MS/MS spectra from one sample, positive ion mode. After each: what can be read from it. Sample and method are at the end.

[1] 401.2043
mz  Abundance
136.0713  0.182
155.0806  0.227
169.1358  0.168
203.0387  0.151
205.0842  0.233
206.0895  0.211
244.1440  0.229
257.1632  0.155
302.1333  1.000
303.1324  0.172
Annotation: Unassigned. Retention 1.6 min.

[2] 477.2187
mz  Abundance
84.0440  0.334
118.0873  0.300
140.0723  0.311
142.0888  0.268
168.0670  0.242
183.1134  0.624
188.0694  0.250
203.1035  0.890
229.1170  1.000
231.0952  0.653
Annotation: Ion formula probably C19H33N4O10+. Estimated probability 0.58. Retention 2.3 min.
Peaks:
  231.0952 C9H15N2O5+
  229.1170 C10H17N2O4+
  203.1035 C8H15N2O4+
  188.0694 C11H10NO2+
  183.1134 C9H15N2O2+
  84.0440 C4H6NO+

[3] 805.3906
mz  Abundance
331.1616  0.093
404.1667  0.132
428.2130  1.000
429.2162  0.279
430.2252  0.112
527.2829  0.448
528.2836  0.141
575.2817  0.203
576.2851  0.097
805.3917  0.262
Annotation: Ion formula probably C37H57N8O10S+. Estimated probability 0.56. Retention 3.8 min.

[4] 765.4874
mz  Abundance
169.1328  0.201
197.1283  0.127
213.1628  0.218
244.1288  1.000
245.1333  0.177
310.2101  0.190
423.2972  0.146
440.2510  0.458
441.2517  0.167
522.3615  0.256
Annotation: Likely formula C37H64N8O9 ([M+H]+, ion C37H65N8O9+). A better scan would help confirm this. Estimated probability 0.81. Retention 3.8 min.
Peaks:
  213.1628 C16H21+
  197.1283 C10H17N2O2+
  169.1328 C9H17N2O+

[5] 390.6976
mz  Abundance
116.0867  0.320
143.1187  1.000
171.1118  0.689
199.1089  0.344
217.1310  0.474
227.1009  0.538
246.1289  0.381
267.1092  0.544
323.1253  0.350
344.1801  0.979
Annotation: Low-mass fragments fit 143.1187 C7H15N2O+. Retention 3.9 min.

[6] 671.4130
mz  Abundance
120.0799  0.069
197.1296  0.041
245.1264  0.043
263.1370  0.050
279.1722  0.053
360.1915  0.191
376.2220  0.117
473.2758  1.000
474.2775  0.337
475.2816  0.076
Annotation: Tentatively CC(C)CC(NC(=O)C(Cc1ccccc1)NC(=O)C1CCCN1C(=O)C1CCCN1C(=O)C(NC(=O)C(N)C(C)C)C(C)C)C(=O)O or a related isomer (C35H54N6O7, [M+H]+). Class: Polypeptides. Estimated probability 0.57. Retention 4.3 min.
Peaks:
  473.2758 C25H37N4O5+
  376.2220 C20H30N3O4+
  360.1915 C19H26N3O4+
  279.1722 C20H23O+
  263.1370 C14H19N2O3+
  120.0799 C8H10N+
Possible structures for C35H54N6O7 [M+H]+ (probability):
  CC(C)CC(NC(=O)C(Cc1ccccc1)NC(=O)C1CCCN1C(=O)C1CCCN1C(=O)C(NC(=O)C(N)C(C)C)C(C)C)C(=O)O (0.57)
  CCC(C)C(NC(=O)C(Cc1ccccc1)NC(=O)C1CCCN1C(=O)C1CCCN1C(=O)C(NC(=O)C(N)C(C)C)C(C)C)C(=O)O (in silico) (0.05)
  something else (0.38)

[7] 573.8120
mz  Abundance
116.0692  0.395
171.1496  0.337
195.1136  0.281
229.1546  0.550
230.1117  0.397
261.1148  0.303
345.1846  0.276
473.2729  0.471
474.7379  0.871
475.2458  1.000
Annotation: Low-mass fragments fit 171.1496 C9H19N2O+, 116.0692 C5H10NO2+. Retention 4.3 min.

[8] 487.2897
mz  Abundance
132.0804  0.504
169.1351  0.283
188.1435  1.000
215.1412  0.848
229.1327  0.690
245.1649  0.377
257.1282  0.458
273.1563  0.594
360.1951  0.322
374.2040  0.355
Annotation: Likely formula C26H38N4O5 ([M+H]+, ion C26H39N4O5+). A better scan would help confirm this. Estimated probability 0.72. Retention 4.4 min.
Peaks:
  374.2040 C20H28N3O4+
  360.1951 C24H26NO2+
  257.1282 C15H17N2O2+
  245.1649 C15H21N2O+
  229.1327 C14H17N2O+
  188.1435 C13H18N+
  132.0804 C9H10N+

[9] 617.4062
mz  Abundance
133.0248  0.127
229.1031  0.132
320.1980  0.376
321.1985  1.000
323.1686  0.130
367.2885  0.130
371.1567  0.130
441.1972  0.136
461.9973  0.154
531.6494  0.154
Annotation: Ion formula probably C40H54N2NaO2+. Another ion of the same compound would help confirm this. Retention 6.6 min.

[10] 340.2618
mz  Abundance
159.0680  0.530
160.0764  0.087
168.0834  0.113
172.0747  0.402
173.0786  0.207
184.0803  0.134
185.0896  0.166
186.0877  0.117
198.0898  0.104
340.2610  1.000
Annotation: Likely formula C23H33NO ([M+H]+, ion C23H34NO+). Retention 7.7 min.

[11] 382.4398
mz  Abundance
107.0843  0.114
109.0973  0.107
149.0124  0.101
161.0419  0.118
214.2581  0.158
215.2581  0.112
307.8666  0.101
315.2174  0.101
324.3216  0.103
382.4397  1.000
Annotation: Ion formula probably C26H56N+. A better scan would help confirm this. Retention 9.3 min.

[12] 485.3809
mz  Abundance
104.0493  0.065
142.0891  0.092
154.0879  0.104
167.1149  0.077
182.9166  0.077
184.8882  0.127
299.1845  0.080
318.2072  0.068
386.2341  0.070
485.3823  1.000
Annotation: Low-mass fragments fit 104.0493 C7H6N+. Retention 9.4 min.

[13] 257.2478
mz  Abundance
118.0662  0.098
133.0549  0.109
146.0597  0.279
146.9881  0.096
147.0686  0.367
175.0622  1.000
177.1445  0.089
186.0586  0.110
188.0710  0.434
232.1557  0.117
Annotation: Ion formula probably C16H33O2+. A better scan would help confirm this. Some main peaks are unassigned, so the spectrum may be mixed. Retention 9.5 min.

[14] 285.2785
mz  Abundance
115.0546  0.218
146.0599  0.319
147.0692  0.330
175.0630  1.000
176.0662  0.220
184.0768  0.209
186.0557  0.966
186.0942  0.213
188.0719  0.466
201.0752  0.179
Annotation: Unassigned. Retention 9.7 min.

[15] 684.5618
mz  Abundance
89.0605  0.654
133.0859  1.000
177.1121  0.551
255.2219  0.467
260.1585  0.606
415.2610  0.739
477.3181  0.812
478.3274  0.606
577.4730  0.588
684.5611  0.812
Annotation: Ion formula probably C36H78NO10+. Retention 10.0 min.

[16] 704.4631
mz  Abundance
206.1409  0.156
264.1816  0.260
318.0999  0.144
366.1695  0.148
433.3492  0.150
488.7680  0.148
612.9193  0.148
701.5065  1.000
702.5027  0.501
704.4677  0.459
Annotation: No annotation. Retention 10.6 min.

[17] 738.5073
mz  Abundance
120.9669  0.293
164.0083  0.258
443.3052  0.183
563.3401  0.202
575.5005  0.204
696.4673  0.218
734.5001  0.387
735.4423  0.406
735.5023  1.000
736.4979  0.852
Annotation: Ion formula probably C39H74NNaO8P+. Another ion of the same compound would help confirm this. Retention 11.0 min.

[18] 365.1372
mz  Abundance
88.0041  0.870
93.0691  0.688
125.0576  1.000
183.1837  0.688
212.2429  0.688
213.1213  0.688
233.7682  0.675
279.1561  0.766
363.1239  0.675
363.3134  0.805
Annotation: Ion formula probably C20H22NaO5+. A better scan would help confirm this. Some main peaks are unassigned, so the spectrum may be mixed. Retention 11.9 min.

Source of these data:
Species: Pseudomonas aeruginosa
Acquired on: maXis
Preparation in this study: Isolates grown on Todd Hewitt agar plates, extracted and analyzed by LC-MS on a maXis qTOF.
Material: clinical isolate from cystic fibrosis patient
Medium: Todd Hewitt agar
Project: CF Strains Todd Hewitt Agar
Tags: Cystic fibrosis, bacterial isolates
Accession: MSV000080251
